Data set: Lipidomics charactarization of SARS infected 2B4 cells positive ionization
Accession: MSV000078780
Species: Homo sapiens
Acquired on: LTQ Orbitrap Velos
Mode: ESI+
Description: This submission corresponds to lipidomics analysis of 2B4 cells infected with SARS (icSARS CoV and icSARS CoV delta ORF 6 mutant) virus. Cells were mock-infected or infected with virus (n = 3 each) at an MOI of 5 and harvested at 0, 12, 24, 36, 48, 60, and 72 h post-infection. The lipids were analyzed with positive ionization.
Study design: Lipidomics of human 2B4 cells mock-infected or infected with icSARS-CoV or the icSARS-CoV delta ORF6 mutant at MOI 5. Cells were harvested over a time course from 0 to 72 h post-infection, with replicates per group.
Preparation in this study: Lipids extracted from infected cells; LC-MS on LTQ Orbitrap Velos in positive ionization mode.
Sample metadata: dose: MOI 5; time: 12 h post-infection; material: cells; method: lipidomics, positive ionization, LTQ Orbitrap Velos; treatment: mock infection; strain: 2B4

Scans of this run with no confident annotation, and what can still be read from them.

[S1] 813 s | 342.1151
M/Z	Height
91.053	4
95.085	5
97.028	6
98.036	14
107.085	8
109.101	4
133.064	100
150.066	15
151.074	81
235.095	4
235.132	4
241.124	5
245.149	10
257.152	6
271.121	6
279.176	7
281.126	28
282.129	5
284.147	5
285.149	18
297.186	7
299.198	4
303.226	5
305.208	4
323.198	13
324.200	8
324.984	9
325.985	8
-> Low-mass fragments fit 107.085 C8H11+, 97.028 C5H5O2+. Tentative formulas, best first: C15H20NO8+, score 0.31; C16H24NO3S2+, score 0.09.

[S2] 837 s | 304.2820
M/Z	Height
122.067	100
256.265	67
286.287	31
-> Tentative composition C17H38NO3+. This scan alone may not settle the call.

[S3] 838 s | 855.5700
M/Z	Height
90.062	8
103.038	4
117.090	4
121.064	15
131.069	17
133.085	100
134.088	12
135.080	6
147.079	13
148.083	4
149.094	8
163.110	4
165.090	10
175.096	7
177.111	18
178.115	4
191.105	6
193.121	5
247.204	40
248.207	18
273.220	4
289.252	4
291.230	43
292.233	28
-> Low-mass fragments fit 135.080 C9H11O+, 133.085 C6H13O3+, 131.069 C6H11O3+, 121.064 C8H9O+.
